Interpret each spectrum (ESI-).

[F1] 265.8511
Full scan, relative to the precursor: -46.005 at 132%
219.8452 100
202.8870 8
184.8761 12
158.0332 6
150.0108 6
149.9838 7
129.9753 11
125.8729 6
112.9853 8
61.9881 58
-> Reads as inorganic or metal-containing ion. Retention time: 13.8 min. Energy setting: 35.

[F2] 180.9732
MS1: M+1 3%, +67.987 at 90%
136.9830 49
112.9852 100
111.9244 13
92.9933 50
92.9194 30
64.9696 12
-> [M-H+HCOONa]- of C2HF3O2; best candidate, uncertain: Trifluoroacetic acid, O=C(O)C(F)(F)F. This ion alone may not settle the call. Retention time: 13.8 min. Energy setting: 35.
Annotated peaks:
136.9830: C2HF3NaO2-
112.9852: C2F3O2-

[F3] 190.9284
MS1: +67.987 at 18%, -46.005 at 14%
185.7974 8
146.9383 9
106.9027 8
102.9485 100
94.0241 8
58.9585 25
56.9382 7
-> Reads as inorganic or metal-containing ion. Retention time: 13.8 min. Energy setting: 35.

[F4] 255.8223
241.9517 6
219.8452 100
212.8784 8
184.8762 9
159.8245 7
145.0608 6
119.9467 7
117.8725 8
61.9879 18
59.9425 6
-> Reads as inorganic or metal-containing ion. A better scan would help confirm this. Retention time: 13.9 min. Energy setting: 35.

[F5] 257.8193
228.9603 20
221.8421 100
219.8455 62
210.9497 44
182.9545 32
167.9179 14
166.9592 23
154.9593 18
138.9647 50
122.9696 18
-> Reads as inorganic or metal-containing ion. Retention time: 13.9 min. Energy setting: 35.

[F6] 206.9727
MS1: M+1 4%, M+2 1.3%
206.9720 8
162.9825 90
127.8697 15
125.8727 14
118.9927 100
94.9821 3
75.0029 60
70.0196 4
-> Reads as inorganic or metal-containing ion. A better scan would help confirm this. Retention time: 13.8 min. Energy setting: 35.

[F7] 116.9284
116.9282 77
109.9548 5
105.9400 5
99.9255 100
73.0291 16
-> Reads as inorganic or metal-containing ion. Retention time: 13.8 min. Energy setting: 35.

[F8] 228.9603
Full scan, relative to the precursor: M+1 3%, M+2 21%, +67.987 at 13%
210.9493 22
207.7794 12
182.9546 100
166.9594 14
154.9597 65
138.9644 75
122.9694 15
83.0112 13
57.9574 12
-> Reads as inorganic or metal-containing ion. Retention time: 13.9 min. Energy setting: 35.

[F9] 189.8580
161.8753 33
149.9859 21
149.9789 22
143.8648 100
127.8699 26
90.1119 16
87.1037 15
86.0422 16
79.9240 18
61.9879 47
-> Reads as inorganic or metal-containing ion. A better scan would help confirm this. Retention time: 13.9 min. Energy setting: 35.

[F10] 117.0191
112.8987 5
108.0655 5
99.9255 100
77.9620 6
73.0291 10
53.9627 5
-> Reads as inorganic or metal-containing ion. The spectrum may be mixed. Retention time: 13.9 min. Energy setting: 35.

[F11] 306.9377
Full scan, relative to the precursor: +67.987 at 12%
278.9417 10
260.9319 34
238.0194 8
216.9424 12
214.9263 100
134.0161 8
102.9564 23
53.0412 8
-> Reads as inorganic or metal-containing ion. Retention time: 13.9 min. Energy setting: 35.

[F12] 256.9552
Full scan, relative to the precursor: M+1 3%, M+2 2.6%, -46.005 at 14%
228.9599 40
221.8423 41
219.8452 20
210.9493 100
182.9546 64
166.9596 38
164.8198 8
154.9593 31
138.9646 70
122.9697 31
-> Reads as inorganic or metal-containing ion. Retention time: 13.9 min. Energy setting: 35.

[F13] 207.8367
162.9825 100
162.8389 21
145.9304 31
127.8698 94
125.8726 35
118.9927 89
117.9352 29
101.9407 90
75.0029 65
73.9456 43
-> Reads as inorganic or metal-containing ion. The spectrum may be mixed. Retention time: 13.9 min. Energy setting: 35.

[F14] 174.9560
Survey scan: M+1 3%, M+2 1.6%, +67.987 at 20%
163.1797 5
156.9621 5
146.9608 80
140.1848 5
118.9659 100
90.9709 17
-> Likely calcium adduct ion: CaC3H3O6-. Retention time: 13.9 min. Energy setting: 35.

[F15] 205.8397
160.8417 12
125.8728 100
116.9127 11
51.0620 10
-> Reads as inorganic or metal-containing ion. A better scan would help confirm this. Retention time: 13.9 min. Energy setting: 35.

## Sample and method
Organism or sample type: Vibrio cholerae
Acquired on: Thermo Fusion Orbitrap
Strain: N16961 background
Material: bacterial cells
Method: rp neg
This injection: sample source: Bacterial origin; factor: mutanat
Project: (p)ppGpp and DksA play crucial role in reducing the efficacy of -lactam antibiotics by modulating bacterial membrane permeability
